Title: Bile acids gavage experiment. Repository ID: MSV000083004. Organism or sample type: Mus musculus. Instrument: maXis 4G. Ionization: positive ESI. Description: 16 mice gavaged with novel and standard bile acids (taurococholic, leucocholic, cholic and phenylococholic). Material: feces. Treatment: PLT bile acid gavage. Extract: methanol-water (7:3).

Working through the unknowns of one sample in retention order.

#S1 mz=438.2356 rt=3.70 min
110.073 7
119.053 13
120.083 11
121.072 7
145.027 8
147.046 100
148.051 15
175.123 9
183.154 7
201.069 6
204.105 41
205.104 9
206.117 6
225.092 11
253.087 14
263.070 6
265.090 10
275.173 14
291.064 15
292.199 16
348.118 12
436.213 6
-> The ion is C25H32N3O4+. Some main peaks are unassigned, so the spectrum may be mixed.

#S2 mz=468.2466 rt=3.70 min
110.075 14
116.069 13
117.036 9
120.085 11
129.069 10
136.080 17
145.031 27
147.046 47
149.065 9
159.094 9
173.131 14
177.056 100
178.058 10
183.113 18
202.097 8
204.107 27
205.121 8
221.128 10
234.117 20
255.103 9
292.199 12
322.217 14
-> Likely formula C26H33N3O5 ([M+H]+, ion C26H34N3O5+).

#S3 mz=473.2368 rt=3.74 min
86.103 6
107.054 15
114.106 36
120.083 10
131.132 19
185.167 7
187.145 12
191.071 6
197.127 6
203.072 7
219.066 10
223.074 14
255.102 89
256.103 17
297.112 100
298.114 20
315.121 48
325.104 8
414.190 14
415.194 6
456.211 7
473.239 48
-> Best ion formula, uncertain: C24H33N4O6+. The call may need more than this one scan. (p = 0.59).
Peak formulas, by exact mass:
- 473.239: C24H33N4O6+ precursor
- 456.211: C24H30N3O6+ (loss of NH3)
- 414.190: C23H28NO6+ (loss of CH5N3)
- 315.121: C18H19O5+
- 297.112: C18H17O4+
- 255.102: C16H15O3+
- 203.072: C12H11O3+
- 197.127: C10H17N2O2+
- 191.071: C11H11O3+
- 187.145: C9H19N2O2+
Possible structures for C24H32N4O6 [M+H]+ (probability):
- CC(C)C(NC(=O)C1CCCN1C(=O)C(Cc1ccccc1)NC(=O)C1CCC(=O)N1)C(=O)O (in silico) 0.11
- other 0.89

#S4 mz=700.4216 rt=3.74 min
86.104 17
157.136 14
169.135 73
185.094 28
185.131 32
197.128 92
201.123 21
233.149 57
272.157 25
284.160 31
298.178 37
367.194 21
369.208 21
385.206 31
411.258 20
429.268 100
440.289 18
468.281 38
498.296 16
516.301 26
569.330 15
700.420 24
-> Best ion formula, uncertain: C32H58N7O10+. (p = 0.59).
Peak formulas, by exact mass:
- 700.420: C32H58N7O10+ precursor
- 498.296: C23H40N5O7+
- 272.157: C7H22N5O6+
- 233.149: C10H21N2O4+
- 201.123: C9H17N2O3+
- 197.128: C10H17N2O2+
- 185.094: C8H13N2O3+
- 169.135: C9H17N2O+

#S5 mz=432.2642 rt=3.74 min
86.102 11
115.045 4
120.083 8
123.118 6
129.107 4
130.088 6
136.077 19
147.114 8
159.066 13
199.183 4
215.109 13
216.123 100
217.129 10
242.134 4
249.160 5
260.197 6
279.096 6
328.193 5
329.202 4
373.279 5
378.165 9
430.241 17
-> Small ions: 136.077 C8H10NO+, 123.118 C9H15+. Commonly read as 136.077 (tyrosine immonium), though other structures fit. Formula: undetermined. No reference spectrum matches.

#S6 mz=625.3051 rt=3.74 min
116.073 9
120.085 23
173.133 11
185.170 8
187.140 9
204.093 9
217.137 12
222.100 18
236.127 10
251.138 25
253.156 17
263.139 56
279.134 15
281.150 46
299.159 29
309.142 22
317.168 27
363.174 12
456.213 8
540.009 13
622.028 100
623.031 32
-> Likely formula C29H44N4O11 ([M+H]+, ion C29H45N4O11+). This scan alone may not settle the call. (p = 0.74).
Peak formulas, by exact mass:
- 363.174: C10H27N4O10+
- 281.150: C14H21N2O4+
- 279.134: C14H19N2O4+
- 263.139: C14H19N2O3+
- 253.156: C13H21N2O3+
- 251.138: C13H19N2O3+
- 173.133: C13H17+
Possible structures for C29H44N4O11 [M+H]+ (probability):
- CC(C)CC(NC(=O)C(CO)NCC(=O)C(O)C(O)C(O)CO)C(=O)NC(Cc1ccccc1)C(=O)N1CCCC1C(=O)O (in silico) 0.06
- CCC(C)C(NC(=O)C(CO)NCC(=O)C(O)C(O)C(O)CO)C(=O)NC(Cc1ccccc1)C(=O)N1CCCC1C(=O)O (in silico) 0.05
- other 0.89

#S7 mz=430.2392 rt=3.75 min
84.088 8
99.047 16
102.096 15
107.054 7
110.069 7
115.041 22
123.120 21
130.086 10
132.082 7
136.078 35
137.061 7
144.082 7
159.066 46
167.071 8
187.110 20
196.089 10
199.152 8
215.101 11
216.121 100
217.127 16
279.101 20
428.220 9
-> Best ion formula, uncertain: C21H36NO8+. This scan alone may not settle the call.

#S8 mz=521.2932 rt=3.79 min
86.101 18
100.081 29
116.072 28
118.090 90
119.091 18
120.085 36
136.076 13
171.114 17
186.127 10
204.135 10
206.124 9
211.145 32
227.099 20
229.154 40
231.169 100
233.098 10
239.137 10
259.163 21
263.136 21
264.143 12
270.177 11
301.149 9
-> Best ion formula, uncertain: C26H41N4O7+. (p = 0.51).
Peak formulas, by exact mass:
- 301.149: C12H21N4O5+
- 263.136: C9H19N4O5+
- 259.163: C12H23N2O4+
- 233.098: C17H13O+
- 231.169: C11H23N2O3+
- 229.154: C11H21N2O3+
- 227.099: C5H15N4O6+
- 211.145: C11H19N2O2+
- 204.135: C8H18N3O3+
- 186.127: C13H16N+
- 171.114: C8H15N2O2+
- 136.076: C8H10NO+
- 116.072: C5H10NO2+

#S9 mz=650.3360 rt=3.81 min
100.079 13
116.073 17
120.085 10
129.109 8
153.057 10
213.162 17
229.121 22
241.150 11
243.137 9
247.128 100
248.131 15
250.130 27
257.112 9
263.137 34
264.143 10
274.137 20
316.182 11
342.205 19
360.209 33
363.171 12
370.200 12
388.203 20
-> Likely formula C31H47N5O10 ([M+H]+, ion C31H48N5O10+). Class: Carboxylic acids and derivatives. (p = 0.77).
Peak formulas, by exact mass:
- 388.203: C12H30N5O9+
- 363.171: C10H27N4O10+
- 360.209: C11H30N5O8+
- 274.137: C6H20N5O7+
- 247.128: C10H19N2O5+
- 243.137: C16H19O2+
- 241.150: C7H21N4O5+
- 213.162: C16H21+

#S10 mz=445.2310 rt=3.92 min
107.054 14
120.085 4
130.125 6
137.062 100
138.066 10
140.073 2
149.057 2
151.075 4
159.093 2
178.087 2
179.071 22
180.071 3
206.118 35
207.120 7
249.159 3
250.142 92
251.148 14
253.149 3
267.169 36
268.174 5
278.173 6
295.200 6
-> Likely formula C24H32N2O6 ([M+H]+, ion C24H33N2O6+). Class: Phenols. (p = 0.94).
Peak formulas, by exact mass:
- 295.200: C16H27N2O3+
- 267.169: C14H23N2O3+
- 250.142: C14H20NO3+
- 206.118: C12H16NO2+
- 179.071: C10H11O3+
Possible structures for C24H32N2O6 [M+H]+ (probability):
- JBIR-94, COc1cc(CCC(=O)NCCCCNC(=O)CCc2ccc(O)c(OC)c2)ccc1O 0.49
- other 0.51

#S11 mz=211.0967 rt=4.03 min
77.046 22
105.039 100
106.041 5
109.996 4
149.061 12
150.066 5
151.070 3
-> The ion is C11H15O4+. This scan alone may not settle the call. Some main peaks are unassigned, so the spectrum may be mixed.

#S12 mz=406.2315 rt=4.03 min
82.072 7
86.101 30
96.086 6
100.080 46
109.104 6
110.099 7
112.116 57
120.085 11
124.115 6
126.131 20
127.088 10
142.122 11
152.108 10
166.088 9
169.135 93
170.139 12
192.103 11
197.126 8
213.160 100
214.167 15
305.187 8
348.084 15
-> Likely formula C21H31N3O5 ([M+H]+, ion C21H32N3O5+). This scan alone may not settle the call. (p = 0.71).
Peak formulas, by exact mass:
- 305.187: C17H25N2O3+
- 213.160: C11H21N2O2+
- 192.103: C11H14NO2+
- 169.135: C9H17N2O+
- 152.108: C9H14NO+
- 142.122: C8H16NO+

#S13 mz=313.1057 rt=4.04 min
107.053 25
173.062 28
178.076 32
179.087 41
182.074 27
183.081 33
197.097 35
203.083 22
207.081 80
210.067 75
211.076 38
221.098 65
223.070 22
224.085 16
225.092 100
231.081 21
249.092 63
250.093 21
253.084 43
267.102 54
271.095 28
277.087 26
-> Likely formula C18H16O5 ([M+H]+, ion C18H17O5+). This scan alone may not settle the call. (p = 0.78).
Peak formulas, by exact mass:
- 277.087: C18H13O3+ (loss of 2 H2O)
- 271.095: C16H15O4+ (loss of C2H2O)
- 267.102: C17H15O3+ (loss of CH2O2)
- 253.084: C16H13O3+ (loss of C2H4O2)
- 249.092: C17H13O2+ (loss of CH2O2 + H2O)
- 231.081: C17H11O+ (loss of CH6O4)
- 225.092: C15H13O2+ (loss of C3H4O3)
- 221.098: C16H13O+ (loss of C2H4O4)
- 211.076: C14H11O2+
- 207.081: C15H11O+
- 197.097: C14H13O+
- 183.081: C13H11O+
- 179.087: C14H11+
Possible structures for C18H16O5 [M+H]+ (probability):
- Phaeochromycin A, CCCc1cc(O)c2c(O)cccc2c1-c1cc(O)cc(=O)o1 0.25
- CC1(C2CC(=O)OC2=O)CC2C(=O)CC(=O)C2c2ccccc21 0.04
- Asterogynin A, COC1=CC2(C)c3ccc4c(c3C(=O)C2(O)CC1=O)CCC4=O 0.03
- other 0.68

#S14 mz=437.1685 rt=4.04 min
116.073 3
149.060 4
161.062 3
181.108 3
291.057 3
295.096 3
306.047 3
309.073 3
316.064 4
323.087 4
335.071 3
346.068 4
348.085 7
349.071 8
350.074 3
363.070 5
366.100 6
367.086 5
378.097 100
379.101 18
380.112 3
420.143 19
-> Mass differences fit NH3 to 420.143, C3H9N to 378.097. Formula: undetermined. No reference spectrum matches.

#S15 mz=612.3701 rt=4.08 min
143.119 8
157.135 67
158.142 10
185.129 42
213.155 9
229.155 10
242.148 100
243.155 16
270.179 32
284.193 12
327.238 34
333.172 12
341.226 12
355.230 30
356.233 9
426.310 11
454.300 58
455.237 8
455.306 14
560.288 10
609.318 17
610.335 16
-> Likely formula C28H49N7O8 ([M+H]+, ion C28H50N7O8+). This scan alone may not settle the call. (p = 0.84).
Peak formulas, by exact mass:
- 455.237: C22H35N2O8+
- 284.193: C9H26N5O5+
- 242.148: C6H20N5O5+
- 229.155: C11H21N2O3+
- 185.129: C9H17N2O2+
- 143.119: C7H15N2O+
